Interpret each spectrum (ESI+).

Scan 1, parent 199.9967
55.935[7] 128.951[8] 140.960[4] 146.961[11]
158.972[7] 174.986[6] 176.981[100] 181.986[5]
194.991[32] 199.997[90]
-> Reads as inorganic or metal-containing ion. Observed at 123 s.

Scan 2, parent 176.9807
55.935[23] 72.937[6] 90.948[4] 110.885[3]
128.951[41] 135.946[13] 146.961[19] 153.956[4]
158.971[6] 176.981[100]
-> Reads as inorganic or metal-containing ion. Observed at 133 s.

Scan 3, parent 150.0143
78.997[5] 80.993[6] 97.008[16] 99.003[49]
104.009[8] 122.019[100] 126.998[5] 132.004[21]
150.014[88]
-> Losses from the precursor: H2O to 132.004, CO to 122.019. Observed at 126 s.

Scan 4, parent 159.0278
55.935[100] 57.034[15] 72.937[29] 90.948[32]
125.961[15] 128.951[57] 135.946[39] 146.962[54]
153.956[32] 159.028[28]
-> Reads as inorganic or metal-containing ion. Observed at 149 s.

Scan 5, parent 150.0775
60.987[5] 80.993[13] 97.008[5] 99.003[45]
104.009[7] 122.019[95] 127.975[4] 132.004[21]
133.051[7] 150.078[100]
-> Tentative composition C6H8N5+. Observed at 135 s.

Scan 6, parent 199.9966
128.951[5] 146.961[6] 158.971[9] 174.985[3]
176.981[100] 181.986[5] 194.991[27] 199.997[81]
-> Reads as inorganic or metal-containing ion. Observed at 98 s.

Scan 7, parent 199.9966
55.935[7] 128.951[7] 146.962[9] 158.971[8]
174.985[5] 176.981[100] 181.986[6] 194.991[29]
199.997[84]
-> Reads as inorganic or metal-containing ion. Observed at 148 s.

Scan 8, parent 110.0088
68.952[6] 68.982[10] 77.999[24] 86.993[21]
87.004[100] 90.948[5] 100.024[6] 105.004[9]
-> Reads as magnesium adduct ion (MgC3H4NO2+). Observed at 98 s.

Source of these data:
Organism or sample type: Camellia sinensis
Mass spectrometer: Thermo Q-Exactive Focus
Preparation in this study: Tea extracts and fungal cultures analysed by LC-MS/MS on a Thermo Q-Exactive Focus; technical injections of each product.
Time: 6 years storage
Treatment: Liubao tea
Factory: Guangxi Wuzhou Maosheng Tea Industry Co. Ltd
Material: dark tea leaves
Project: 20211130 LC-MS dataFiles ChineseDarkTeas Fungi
